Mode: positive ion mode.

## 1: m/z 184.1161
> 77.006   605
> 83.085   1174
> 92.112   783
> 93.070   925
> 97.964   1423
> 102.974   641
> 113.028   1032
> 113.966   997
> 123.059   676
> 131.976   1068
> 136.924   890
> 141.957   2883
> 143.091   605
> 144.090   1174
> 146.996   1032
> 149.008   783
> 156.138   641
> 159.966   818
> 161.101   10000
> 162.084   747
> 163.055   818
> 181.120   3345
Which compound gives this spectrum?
Low-mass fragments fit 93.070 C7H9+, 83.085 C6H11+. No confident formula. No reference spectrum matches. Eluted at 4.7 min.

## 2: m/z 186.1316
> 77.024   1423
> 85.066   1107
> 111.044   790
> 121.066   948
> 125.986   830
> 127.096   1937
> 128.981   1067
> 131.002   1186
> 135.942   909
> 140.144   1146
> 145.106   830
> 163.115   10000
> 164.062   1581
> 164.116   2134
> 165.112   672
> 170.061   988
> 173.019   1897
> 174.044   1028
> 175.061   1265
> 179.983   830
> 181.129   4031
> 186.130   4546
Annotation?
Low-mass fragments fit 140.144 C9H18N+. No confident formula. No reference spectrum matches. Eluted at 5.4 min.

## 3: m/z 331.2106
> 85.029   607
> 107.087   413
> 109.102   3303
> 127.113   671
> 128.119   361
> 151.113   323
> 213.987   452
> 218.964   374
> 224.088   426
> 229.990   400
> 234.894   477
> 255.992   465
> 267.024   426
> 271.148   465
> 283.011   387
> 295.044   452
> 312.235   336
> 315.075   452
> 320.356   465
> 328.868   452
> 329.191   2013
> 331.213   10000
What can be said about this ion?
Low-mass fragments fit 151.113 C10H15O+, 128.119 C6H14N3+, 109.102 C8H13+, 85.029 C4H5O2+. No confident formula. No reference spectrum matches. Eluted at 4.6 min.

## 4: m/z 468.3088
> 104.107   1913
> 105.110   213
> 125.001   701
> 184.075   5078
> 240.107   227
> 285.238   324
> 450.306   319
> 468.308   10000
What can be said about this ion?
The ion is C22H47NO7P+. Class: Glycerophospholipids. This scan alone may not settle the call. Estimated probability 0.98. Eluted at 7.4 min.
Fragment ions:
- 468.308: C22H47NO7P+ (precursor)
- 184.075: C12H10NO+
- 125.001: C2H6O4P+
- 104.107: C5H14NO+

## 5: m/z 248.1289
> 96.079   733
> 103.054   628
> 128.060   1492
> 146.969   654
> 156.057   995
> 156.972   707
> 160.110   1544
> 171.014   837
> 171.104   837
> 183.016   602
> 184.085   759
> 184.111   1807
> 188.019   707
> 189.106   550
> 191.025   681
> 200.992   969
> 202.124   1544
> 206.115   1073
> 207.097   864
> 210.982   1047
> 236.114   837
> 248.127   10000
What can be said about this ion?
Ion C14H18NO3+, likely [M+H]+ of C14H17NO3; structure open. Eluted at 5.2 min.

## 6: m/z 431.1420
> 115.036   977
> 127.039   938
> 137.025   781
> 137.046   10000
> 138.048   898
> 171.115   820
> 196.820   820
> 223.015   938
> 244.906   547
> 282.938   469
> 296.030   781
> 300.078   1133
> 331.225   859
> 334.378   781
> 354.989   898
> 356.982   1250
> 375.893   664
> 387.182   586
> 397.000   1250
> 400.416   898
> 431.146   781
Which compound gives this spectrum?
Low-mass fragments fit 137.046 C5H5N4O+, 127.039 C6H7O3+. No confident formula. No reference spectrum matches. Eluted at 1.5 min.

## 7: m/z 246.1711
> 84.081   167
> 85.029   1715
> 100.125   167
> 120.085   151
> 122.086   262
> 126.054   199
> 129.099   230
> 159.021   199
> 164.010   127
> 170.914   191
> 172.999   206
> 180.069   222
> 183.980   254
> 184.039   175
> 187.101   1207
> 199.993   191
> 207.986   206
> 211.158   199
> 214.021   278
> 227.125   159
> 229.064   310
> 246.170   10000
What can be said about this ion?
Tentative composition C12H24NO4+. Eluted at 2.9 min.

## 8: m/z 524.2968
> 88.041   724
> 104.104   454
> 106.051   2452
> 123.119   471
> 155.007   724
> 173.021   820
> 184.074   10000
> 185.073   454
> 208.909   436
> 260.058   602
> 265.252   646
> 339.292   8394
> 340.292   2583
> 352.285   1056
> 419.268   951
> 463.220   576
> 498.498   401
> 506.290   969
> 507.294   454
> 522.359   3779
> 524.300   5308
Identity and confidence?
The ion is C24H47NO9P+. This scan alone may not settle the call. Eluted at 8.3 min.

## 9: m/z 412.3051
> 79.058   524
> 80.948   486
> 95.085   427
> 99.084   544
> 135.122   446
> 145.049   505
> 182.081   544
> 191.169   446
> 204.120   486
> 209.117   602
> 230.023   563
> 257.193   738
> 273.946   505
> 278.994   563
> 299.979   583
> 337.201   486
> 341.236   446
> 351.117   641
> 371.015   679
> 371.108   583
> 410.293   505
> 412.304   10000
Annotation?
Tentative composition C23H42NO5+. This scan alone may not settle the call. Eluted at 6.9 min.

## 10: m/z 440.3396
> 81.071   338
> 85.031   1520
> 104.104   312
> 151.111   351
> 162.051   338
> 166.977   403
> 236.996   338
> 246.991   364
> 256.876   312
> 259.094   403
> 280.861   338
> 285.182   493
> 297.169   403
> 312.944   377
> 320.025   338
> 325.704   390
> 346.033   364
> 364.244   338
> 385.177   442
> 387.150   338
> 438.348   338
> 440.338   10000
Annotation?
Tentative composition C25H46NO5+. This scan alone may not settle the call. Eluted at 7.5 min.

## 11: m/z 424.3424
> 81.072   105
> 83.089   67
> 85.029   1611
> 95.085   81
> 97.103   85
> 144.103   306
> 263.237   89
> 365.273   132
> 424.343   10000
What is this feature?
The ion is C25H46NO4+. This scan alone may not settle the call. Estimated probability 0.92. Eluted at 8.2 min.
Fragment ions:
- 424.343: C25H46NO4+ (precursor)
- 263.237: C18H31O+
- 144.103: C7H14NO2+
- 95.085: C7H11+
- 85.029: C4H5O2+

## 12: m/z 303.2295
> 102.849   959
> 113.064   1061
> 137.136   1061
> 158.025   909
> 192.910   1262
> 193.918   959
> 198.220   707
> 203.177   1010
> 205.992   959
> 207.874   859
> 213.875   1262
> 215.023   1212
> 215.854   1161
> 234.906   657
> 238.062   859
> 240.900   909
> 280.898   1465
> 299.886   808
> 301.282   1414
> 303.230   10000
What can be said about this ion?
The ion is C18H32NaO2+. Another ion of the same compound would help confirm this. Eluted at 10.2 min.

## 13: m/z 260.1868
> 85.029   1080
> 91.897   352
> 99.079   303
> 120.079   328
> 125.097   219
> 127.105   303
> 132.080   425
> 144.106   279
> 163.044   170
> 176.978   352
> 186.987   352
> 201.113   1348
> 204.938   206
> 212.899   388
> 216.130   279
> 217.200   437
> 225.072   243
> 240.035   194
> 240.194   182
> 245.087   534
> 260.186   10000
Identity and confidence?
Tentative composition C13H26NO4+. Eluted at 3.7 min.

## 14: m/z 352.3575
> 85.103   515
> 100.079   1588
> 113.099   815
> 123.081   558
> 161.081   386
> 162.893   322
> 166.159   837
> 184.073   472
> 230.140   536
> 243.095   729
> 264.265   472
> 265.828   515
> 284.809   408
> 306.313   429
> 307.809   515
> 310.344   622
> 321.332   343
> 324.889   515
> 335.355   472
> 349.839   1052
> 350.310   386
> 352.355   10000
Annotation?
Low-mass fragments fit 166.159 C11H20N+, 123.081 C8H11O+. No confident formula. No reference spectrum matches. Eluted at 11.9 min.

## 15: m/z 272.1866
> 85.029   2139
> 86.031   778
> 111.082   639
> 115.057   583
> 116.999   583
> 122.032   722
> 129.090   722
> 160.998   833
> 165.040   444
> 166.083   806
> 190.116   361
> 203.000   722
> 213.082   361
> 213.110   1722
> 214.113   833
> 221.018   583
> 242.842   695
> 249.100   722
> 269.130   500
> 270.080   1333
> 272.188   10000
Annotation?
Tentative composition C14H26NO4+. Eluted at 3.8 min.

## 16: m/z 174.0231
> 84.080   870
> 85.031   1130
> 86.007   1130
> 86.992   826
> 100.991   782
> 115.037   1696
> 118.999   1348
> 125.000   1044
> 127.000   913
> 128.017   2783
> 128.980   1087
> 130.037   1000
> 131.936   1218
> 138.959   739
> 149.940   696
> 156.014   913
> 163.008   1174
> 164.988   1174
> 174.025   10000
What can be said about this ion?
Mass differences fit H2O to 156.014, CH2O2 to 128.017. No confident formula. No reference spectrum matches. Eluted at 2.4 min.

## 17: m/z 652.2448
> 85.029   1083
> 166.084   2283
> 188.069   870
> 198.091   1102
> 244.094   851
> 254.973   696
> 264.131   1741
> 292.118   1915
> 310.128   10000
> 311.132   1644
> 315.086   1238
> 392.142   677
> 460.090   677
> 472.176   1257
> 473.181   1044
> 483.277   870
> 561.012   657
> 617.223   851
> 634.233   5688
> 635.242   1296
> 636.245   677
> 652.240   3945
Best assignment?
Tentative composition C27H42NO17+. Estimated probability 0.75. Eluted at 2.5 min.
Fragment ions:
- 652.240: C27H42NO17+ (precursor)
- 635.242: C27H41NO16+•
- 634.233: C27H40NO16+ (loss of H2O)
- 473.181: C25H29O9+
- 392.142: C12H26NO13+
- 315.086: C17H15O6+
- 310.128: C15H20NO6+
- 292.118: C15H18NO5+
- 85.029: C4H5O2+

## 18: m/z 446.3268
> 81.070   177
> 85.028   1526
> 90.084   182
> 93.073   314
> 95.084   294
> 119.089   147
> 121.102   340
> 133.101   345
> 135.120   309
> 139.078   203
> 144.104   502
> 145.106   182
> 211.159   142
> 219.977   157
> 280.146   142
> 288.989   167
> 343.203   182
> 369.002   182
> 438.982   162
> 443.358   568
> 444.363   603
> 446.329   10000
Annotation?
The ion is C27H44NO4+. Eluted at 7.9 min.

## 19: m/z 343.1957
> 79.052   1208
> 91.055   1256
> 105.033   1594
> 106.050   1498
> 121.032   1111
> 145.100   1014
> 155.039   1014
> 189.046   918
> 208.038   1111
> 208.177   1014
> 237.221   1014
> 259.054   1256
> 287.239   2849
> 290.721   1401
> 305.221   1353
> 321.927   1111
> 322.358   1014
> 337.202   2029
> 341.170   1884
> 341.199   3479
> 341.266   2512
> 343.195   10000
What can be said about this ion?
Low-mass fragments fit 106.050 C3H8NO3+, 91.055 C7H7+. No confident formula. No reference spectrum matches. Eluted at 10.2 min.

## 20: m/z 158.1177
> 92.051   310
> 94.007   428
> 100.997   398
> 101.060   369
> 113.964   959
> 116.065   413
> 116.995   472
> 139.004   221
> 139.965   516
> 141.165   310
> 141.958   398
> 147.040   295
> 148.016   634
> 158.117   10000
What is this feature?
Tentative composition C8H16NO2+. Eluted at 0.4 min.

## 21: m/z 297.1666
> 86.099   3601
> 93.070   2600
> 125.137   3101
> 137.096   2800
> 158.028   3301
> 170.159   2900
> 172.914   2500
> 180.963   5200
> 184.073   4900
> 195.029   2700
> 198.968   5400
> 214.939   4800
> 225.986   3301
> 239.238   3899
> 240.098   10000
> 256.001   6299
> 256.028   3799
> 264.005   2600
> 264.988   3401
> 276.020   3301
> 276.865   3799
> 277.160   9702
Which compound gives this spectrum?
Mass differences fit HF to 277.160. Low-mass fragments fit 93.070 C7H9+. No confident formula. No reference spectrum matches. Eluted at 8.2 min.

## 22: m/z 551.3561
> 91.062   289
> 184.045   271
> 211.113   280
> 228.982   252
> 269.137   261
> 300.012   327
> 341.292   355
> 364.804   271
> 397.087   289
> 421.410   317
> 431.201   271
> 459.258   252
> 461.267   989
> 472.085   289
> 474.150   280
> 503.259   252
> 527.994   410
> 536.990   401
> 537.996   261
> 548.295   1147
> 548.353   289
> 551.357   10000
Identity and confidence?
Tentative composition C29H52NaO8+. Another ion of the same compound would help confirm this. Eluted at 9.0 min.

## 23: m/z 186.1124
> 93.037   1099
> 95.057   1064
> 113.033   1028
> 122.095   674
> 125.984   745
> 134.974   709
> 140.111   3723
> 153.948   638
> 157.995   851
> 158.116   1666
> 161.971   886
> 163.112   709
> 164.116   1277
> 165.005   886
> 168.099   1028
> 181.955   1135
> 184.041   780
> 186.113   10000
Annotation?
Tentative composition C9H16NO3+. This scan alone may not settle the call. Eluted at 3.8 min.

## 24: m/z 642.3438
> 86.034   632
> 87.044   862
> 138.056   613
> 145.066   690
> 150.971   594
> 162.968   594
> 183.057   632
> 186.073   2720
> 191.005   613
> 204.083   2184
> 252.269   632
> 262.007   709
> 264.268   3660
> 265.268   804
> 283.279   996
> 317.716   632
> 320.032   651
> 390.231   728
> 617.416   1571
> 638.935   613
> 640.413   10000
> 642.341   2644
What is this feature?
Low-mass fragments fit 138.056 C7H8NO2+, 87.044 C4H7O2+. No confident formula. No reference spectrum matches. Eluted at 11.5 min.

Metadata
Organism or sample type: Mus musculus
Mass spectrometer: maXis
Sample metadata: material: placenta
Data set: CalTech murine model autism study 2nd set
